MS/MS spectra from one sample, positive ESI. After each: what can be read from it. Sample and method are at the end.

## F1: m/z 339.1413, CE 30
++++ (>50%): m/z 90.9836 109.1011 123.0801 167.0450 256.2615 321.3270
Composition C15H24NaO7+; not identified further. Another ion of the same compound would help confirm this. The spectrum may be mixed. It comes off at 6.0 min.

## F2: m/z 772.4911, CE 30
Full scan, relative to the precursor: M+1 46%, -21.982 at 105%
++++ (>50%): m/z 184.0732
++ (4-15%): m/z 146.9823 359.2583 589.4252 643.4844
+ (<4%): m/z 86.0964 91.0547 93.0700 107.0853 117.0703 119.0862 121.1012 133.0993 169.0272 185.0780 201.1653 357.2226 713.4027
Likely formula C44H70NO8P ([M+H]+, ion C44H71NO8P+). Likely class: Glycerophospholipids. It comes off at 6.1 min.
Structure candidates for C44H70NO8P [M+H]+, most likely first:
  CCC=CCC=CCC=CCC=CCC=CCCCC(=O)OC(COC(=O)CCCCC=CCC=CCC=CCC=CCC)COP(=O)(O)OCCNC (0.07)
  CCC=CCC=CCC=CCC=CCC=CCCCC(=O)OCC(COP(=O)(O)OCCNC)OC(=O)CCCCC=CCC=CCC=CCC=CCC (0.06)
  other (0.87)
Peak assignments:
  643.4844 C40H68O4P+
  589.4252 C39H57O4+
  359.2583 C23H35O3+
  184.0732 C5H15NO4P+

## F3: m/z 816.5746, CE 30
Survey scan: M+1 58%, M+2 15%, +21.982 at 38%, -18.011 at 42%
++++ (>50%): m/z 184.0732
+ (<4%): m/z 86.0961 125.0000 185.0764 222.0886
Probably PC 36:3;O2, C44H82NO10P, as [M+H]+. It comes off at 6.1 min.
Peak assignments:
  184.0732 C5H15NO4P+

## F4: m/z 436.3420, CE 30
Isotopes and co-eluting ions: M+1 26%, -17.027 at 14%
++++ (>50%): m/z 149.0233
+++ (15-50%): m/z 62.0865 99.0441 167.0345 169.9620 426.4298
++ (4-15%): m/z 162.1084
Tentative composition C26H46NO4+. It comes off at 6.1 min.
Structure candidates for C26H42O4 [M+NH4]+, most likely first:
  Dinonyl phthalate, CCCCCCCCCOC(=O)c1ccccc1C(=O)OCCCCCCCCC (0.10)
  bis(2-ethylheptyl) benzene-1,2-dicarboxylate, CCCCCC(CC)COC(=O)c1ccccc1C(=O)OCC(CC)CCCCC (0.06)
  2-octadecoxycarbonylbenzoic acid, CCCCCCCCCCCCCCCCCCOC(=O)c1ccccc1C(=O)O (0.04)
  Octyl decyl phthalate, CCCCCCCCCCOC(=O)c1ccccc1C(=O)OCCCCCCCC (0.03)
  other (0.77)
Peak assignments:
  167.0345 C8H7O4+
  149.0233 C8H5O3+
  99.0441 C5H7O2+

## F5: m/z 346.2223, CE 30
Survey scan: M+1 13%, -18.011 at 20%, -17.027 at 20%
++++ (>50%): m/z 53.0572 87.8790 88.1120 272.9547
Tentative composition C17H32NO6+. This scan alone may not settle the call. Much of the strong signal is not assigned to this ion. It comes off at 6.1 min.

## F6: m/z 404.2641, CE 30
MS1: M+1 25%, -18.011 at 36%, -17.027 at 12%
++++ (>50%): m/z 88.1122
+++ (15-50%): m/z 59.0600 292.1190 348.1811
Tentative composition C20H38NO7+. This scan alone may not settle the call. Much of the strong signal is not assigned to this ion. It comes off at 6.1 min.

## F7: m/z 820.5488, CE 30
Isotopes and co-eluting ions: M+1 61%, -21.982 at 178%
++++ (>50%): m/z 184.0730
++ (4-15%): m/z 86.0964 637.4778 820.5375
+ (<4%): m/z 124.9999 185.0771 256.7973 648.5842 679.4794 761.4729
Probably PC 38:7;O, C46H78NO9P, as [M+H]+. It comes off at 6.1 min.
Peak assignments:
  820.5375 C46H79NO9P+ precursor
  637.4778 C34H70O8P+
  184.0730 C5H15NO4P+
  86.0964 C5H12N+

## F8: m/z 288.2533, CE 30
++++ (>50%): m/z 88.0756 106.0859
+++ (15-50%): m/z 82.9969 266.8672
[M+H]+ of C16H33NO3; a weak lead is Lauryl diethanolamide, CCCCCCCCCCCC(=O)N(CCO)CCO or something close to it. The spectrum may be mixed. It comes off at 6.1 min.
Structure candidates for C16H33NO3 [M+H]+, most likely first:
  Lauryl diethanolamide, CCCCCCCCCCCC(=O)N(CCO)CCO (0.32)
  other (0.68)
Peak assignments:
  106.0859 C4H12NO2+
  88.0756 C4H10NO+

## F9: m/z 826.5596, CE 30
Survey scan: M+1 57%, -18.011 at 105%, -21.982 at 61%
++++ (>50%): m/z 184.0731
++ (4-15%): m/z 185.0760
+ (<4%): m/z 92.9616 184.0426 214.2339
Tentative composition C45H81NO10P+. This scan alone may not settle the call. It comes off at 6.1 min.
Peak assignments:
  184.0731 C5H15NO4P+

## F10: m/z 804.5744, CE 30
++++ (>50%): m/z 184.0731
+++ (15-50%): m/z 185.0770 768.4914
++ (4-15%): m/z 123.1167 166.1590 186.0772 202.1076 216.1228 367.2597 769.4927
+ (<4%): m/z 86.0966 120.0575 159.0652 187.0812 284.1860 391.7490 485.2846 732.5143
Small ions: 166.1590 C11H20N+, 123.1167 C9H15+. The spectrum may be mixed. It comes off at 6.1 min.

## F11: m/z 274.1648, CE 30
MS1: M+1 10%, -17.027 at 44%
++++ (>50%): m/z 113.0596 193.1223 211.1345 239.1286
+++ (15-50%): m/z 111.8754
Tentative composition C13H24NO5+. It comes off at 6.1 min.

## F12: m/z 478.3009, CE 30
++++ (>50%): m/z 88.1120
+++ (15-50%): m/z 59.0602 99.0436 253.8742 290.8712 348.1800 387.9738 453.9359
Small ions: 99.0436 C5H7O2+, 88.1120 C5H14N+, 59.0602 C2H7N2+. The spectrum may be mixed. It comes off at 6.1 min.

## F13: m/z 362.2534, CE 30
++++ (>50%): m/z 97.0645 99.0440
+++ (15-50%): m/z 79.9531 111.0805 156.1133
Tentative composition C18H36NO6+. The spectrum may be mixed. It comes off at 6.1 min.
Peak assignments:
  111.0805 C7H11O+
  99.0440 C5H7O2+
  97.0645 C6H9O+

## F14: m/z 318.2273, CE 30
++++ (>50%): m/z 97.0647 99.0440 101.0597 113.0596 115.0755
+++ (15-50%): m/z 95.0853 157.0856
Tentative composition C16H32NO5+. The spectrum may be mixed. It comes off at 6.1 min.
Peak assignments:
  157.0856 C8H13O3+
  115.0755 C6H11O2+
  113.0596 C6H9O2+
  101.0597 C5H9O2+
  99.0440 C5H7O2+
  97.0647 C6H9O+
  95.0853 C7H11+

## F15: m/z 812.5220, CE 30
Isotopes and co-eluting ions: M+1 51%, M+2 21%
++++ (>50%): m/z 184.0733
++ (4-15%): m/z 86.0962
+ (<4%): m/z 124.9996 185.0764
Tentative composition C47H75NO8P+. It comes off at 6.1 min.
Peak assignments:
  184.0733 C5H15NO4P+
  86.0962 C5H12N+

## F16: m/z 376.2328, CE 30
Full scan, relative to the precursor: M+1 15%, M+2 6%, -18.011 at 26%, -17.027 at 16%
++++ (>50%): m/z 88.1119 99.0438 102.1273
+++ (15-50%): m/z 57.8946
Tentative composition C18H34NO7+. This scan alone may not settle the call. It comes off at 6.1 min.
Peak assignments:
  102.1273 C6H16N+
  99.0438 C5H7O2+
  88.1119 C5H14N+

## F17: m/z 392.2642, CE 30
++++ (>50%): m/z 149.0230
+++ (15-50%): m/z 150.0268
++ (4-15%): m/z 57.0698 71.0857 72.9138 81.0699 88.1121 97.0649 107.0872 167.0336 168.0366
Tentative composition C19H38NO7+. Another ion of the same compound would help confirm this. The spectrum may be mixed. It comes off at 6.1 min.
Peak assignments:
  167.0336 C8H7O4+
  149.0230 C8H5O3+
  97.0649 C6H9O+
  88.1121 C5H14N+
  81.0699 C6H9+
  71.0857 C5H11+
  57.0698 C4H9+

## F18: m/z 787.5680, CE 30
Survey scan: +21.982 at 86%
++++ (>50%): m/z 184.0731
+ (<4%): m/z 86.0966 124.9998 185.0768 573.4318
Tentative composition C43H81NO9P+. It comes off at 6.1 min.

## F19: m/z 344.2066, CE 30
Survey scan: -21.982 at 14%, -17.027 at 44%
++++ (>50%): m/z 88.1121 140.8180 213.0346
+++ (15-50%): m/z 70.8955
Tentative composition C17H30NO6+. Another ion of the same compound would help confirm this. Much of the strong signal is not assigned to this ion. It comes off at 6.1 min.

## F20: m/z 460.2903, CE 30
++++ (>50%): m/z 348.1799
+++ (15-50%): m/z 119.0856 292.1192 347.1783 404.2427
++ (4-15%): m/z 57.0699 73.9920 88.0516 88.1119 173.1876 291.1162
Small ions: 119.0856 C9H11+, 88.1119 C5H14N+, 57.0699 C4H9+. The spectrum may be mixed. It comes off at 6.1 min.

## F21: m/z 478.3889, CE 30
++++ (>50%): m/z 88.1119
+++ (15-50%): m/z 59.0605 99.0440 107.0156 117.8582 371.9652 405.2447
Composition C29H52NO4+; not identified further. This scan alone may not settle the call. The spectrum may be mixed. It comes off at 6.1 min.
Peak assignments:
  99.0440 C5H7O2+
  88.1119 C5H14N+

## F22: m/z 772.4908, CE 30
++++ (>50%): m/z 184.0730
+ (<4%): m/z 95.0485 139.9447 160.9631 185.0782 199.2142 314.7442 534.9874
Tentative composition C44H71NO8P+. This scan alone may not settle the call. The spectrum may be mixed. It comes off at 6.1 min.
Peak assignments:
  184.0730 C5H15NO4P+

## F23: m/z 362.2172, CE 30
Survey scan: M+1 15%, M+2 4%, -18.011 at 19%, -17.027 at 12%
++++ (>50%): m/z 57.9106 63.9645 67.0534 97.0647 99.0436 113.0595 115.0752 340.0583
Tentative composition C17H32NO7+. It comes off at 6.1 min.
Structure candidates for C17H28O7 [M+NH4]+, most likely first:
  [6-oxo-6-(2-prop-2-enoyloxyethoxy)hexyl] 6-hydroxyhexanoate, C=CC(=O)OCCOC(=O)CCCCCOC(=O)CCCCCO (0.25)
  other (0.75)
Peak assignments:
  115.0752 C6H11O2+
  113.0595 C6H9O2+
  99.0436 C5H7O2+
  97.0647 C6H9O+
  67.0534 C5H7+

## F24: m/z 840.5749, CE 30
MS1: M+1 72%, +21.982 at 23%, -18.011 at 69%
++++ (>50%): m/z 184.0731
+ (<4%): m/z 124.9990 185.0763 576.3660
Tentative composition C46H83NO10P+. It comes off at 6.1 min.
Structure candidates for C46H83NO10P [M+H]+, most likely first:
  CCCCCC=CCC1OC1CCCCCCCC(=O)OC(COC(=O)CCCCCCCCCCc1oc(CCC)c(C)c1C)COP(=O)(O)OCC[N+](C)(C)C (0.04)
  CCCCCC=CCC1OC1CCCCCCCC(=O)OC(COC(=O)CCCCCCCCc1oc(CCCCC)c(C)c1C)COP(=O)(O)OCC[N+](C)(C)C (0.04)
  CCCCCC=CCC1OC1CCCCCCCC(=O)OCC(COP(=O)(O)OCC[N+](C)(C)C)OC(=O)CCCCCCCCCCc1oc(CCC)c(C)c1C (0.04)
  CCCCCC1OC1CC=CCCCCCCCC(=O)OCC(COP(=O)(O)OCC[N+](C)(C)C)OC(=O)CCCCCCCCCCc1oc(CCC)c(C)c1C (0.03)
  other (0.85)
Peak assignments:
  184.0731 C5H15NO4P+

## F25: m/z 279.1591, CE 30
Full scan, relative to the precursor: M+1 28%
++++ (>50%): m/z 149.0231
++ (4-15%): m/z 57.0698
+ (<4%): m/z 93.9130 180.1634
Likely formula C16H22O4 ([M+H]+, ion C16H23O4+). It comes off at 6.1 min.
Structure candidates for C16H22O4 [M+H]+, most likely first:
  Dibutyl phthalate, CCCCOC(=O)c1ccccc1C(=O)OCCCC (0.30)
  Diisobutyl phthalate, CC(C)COC(=O)c1ccccc1C(=O)OCC(C)C (0.20)
  Octyl hydrogen phthalate, CCCCCCCCOC(=O)c1ccccc1C(=O)O (0.05)
  2-(2-methylheptoxycarbonyl)benzoic acid, CCCCCC(C)COC(=O)c1ccccc1C(=O)O (0.03)
  other (0.42)
Peak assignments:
  149.0231 C8H5O3+
  57.0698 C4H9+

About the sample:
Acquired on: Thermo Orbitrap ID-X Tribrid
Run type: pooled QC
Method: positive mode lipidomics, C18
Sample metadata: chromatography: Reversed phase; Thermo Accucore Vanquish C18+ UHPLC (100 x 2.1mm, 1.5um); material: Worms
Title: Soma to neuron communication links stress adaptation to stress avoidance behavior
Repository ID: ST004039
